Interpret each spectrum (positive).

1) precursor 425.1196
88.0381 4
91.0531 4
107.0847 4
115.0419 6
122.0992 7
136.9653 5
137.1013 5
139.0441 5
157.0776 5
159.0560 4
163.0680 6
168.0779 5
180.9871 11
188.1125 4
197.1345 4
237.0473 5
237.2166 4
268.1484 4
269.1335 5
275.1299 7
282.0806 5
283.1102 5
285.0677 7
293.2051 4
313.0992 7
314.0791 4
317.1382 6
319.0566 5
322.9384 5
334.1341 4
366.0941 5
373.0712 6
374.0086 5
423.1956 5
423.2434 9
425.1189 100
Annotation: Best ion formula, uncertain: C21H22NaO8+. This scan alone may not settle the call. tR 265 s.

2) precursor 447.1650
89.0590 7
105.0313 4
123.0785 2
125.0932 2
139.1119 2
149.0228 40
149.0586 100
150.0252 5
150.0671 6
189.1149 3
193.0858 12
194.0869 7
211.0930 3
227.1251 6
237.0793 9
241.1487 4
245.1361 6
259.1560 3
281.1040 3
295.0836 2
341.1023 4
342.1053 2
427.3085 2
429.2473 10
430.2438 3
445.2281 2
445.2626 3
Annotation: Best ion formula, uncertain: C23H27O9+. This scan alone may not settle the call. tR 267 s.
Chance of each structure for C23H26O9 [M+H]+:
  O=C(OCCOCCOCCOCCOC(=O)c1ccccc1C(=O)O)c1ccccc1 (in silico) 10%
  O=C(OCCOCCOC(=O)c1ccccc1C(=O)OCCOCCO)c1ccccc1 (in silico) 5%
  none of these 85%
Peaks:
  341.1023: C19H17O6+
  193.0858: C11H13O3+
  149.0586: C9H9O2+
  149.0228: C8H5O3+
  89.0590: C4H9O2+

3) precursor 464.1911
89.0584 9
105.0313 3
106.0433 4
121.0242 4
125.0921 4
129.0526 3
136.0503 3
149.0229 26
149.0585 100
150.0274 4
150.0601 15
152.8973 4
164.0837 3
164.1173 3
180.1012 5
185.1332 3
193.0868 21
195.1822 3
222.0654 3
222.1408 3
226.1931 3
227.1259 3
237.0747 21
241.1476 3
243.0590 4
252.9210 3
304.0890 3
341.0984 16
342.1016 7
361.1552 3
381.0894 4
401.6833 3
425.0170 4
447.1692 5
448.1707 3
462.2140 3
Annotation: Ion C23H30NO9+, likely [M+NH4]+ of C23H26O9; structure open. This scan alone may not settle the call. tR 267 s.
Peaks:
  237.0747: C12H13O5+
  180.1012: C10H14NO2+
  149.0585: C9H9O2+
  149.0229: C8H5O3+

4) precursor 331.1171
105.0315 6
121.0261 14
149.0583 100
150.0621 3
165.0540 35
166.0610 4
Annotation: Best ion formula, uncertain: C18H19O6+. This scan alone may not settle the call. tR 269 s.

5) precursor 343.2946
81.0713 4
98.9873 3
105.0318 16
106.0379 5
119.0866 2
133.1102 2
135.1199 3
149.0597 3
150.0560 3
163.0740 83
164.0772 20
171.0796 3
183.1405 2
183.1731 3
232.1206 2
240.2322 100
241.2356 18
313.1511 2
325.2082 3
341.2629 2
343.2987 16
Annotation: Best ion formula, uncertain: C19H39N2O3+. This scan alone may not settle the call. tR 269 s.

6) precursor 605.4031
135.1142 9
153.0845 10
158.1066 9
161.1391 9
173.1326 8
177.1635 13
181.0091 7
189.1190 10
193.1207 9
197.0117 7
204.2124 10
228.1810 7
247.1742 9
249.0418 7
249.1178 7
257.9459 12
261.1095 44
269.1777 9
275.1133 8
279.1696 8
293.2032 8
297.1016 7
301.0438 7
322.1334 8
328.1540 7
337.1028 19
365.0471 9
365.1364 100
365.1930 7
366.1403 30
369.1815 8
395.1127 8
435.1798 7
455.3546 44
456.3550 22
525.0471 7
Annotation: Composition C35H57O8+; not identified further. This scan alone may not settle the call. Much of the strong signal is not assigned to this ion. tR 271 s.

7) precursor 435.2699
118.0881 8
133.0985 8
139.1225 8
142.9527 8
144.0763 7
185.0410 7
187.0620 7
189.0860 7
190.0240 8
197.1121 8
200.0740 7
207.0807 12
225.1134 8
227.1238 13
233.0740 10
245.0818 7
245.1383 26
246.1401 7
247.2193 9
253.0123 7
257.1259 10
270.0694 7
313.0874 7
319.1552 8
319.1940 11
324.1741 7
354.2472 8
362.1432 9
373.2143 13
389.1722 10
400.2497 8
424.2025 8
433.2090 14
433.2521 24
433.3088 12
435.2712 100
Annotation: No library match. No confident formula. Fragments with one fitting formula: 144.0763 C5H10N3O2+, 139.1225 C8H15N2+. tR 271 s.

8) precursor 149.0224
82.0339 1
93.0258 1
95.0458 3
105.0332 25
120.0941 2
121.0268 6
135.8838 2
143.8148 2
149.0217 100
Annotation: Composition C8H5O3+; not identified further. This scan alone may not settle the call. tR 272 s.
Peaks:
  149.0217: C8H5O3+ (precursor)
  105.0332: C7H5O+

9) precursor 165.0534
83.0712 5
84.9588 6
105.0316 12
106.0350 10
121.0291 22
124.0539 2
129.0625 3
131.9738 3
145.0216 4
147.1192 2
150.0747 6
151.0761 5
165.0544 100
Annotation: Composition C9H9O3+; not identified further. This scan alone may not settle the call. tR 273 s.

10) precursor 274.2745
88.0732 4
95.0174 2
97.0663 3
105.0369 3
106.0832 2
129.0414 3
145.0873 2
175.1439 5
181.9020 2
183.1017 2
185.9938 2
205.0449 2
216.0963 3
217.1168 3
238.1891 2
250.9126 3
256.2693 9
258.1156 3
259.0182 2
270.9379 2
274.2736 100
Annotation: Best ion formula, uncertain: C16H36NO2+. tR 274 s.

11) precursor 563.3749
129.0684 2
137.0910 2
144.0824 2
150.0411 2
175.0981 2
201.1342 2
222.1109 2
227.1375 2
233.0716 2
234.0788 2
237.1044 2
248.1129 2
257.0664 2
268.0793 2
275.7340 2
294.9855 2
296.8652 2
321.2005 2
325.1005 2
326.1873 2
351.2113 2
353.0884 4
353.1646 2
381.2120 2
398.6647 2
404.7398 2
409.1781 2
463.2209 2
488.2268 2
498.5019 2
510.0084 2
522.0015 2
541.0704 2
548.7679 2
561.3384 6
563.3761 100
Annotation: Composition C27H56NaO10+; not identified further. This ion alone may not settle the call. tR 275 s.

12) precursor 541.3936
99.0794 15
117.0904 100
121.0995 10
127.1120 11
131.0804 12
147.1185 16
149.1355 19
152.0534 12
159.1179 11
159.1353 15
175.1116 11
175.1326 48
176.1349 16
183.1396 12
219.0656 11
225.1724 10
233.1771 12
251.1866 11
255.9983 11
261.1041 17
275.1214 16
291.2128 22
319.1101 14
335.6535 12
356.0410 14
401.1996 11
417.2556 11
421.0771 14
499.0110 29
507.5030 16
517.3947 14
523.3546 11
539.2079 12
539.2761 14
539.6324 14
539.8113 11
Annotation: [M+H]+ of C27H56O10, probably PPG (9), CC(O)COC(C)COC(C)COC(C)COC(C)COC(C)COC(C)COC(C)COC(C)CO. Much of the strong signal is not assigned to this ion. tR 275 s.

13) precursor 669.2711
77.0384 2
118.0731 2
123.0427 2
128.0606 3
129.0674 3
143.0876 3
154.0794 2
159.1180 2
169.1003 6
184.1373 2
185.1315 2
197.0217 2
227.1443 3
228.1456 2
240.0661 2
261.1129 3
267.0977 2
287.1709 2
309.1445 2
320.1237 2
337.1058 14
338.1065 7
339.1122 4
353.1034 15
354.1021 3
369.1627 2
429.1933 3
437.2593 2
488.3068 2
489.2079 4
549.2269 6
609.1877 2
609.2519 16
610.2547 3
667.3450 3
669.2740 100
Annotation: Best ion formula, uncertain: C30H46NaO15+. This scan alone may not settle the call. tR 276 s.
Peaks:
  669.2740: C30H46NaO15+ (precursor)
  609.2519: C28H42NaO13+
  549.2269: C26H38NaO11+
  489.2079: C24H34NaO9+
  309.1445: C18H22NaO3+
  267.0977: C15H16NaO3+
  261.1129: C15H17O4+
  197.0217: C10H6NaO3+
  185.1315: C14H17+
  169.1003: C13H13+
  77.0384: C6H5+

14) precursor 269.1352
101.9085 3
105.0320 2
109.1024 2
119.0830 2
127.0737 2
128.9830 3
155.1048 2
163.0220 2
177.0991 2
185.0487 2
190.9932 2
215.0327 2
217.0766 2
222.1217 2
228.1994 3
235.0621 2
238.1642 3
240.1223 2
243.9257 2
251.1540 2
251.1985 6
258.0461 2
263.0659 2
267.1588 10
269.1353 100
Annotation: Composition C12H22NaO5+; not identified further. This ion alone may not settle the call. tR 277 s.

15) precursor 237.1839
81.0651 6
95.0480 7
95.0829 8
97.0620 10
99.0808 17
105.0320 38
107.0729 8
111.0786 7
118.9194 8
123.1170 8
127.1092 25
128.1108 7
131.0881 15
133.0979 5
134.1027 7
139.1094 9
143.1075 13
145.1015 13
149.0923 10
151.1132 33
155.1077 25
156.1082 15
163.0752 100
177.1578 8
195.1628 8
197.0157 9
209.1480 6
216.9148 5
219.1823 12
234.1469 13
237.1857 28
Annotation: Composition C15H25O2+; not identified further. This scan alone may not settle the call. Much of the strong signal is not assigned to this ion. tR 279 s.

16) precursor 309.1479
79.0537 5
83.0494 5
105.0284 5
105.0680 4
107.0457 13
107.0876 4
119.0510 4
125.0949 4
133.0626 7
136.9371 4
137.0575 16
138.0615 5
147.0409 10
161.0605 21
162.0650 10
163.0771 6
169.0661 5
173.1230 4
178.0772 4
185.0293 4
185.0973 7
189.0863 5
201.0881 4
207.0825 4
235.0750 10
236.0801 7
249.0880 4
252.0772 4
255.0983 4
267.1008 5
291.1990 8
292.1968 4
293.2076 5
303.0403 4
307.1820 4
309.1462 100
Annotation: Composition C20H21O3+; not identified further. This scan alone may not settle the call. tR 280 s.

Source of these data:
Sample origin: Homo sapiens
Instrument: maXis
Material: feces
Project: Danone fermentation study
